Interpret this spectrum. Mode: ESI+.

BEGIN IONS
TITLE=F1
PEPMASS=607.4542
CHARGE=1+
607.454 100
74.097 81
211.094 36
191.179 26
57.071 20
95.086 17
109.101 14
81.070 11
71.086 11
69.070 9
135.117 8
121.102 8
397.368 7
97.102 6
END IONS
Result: Fragments with one fitting formula: 109.101 C8H13+, 95.086 C7H11+, 81.070 C6H9+. Retention 691 s.

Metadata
Source given for the study: environmental samples
Acquired on: Q Exactive HF
Preparation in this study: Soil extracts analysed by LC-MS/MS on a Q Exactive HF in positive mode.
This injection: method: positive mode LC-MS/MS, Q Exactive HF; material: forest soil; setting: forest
Dataset: Tuebingen Forest Soil Meta-Metabolome
MassIVE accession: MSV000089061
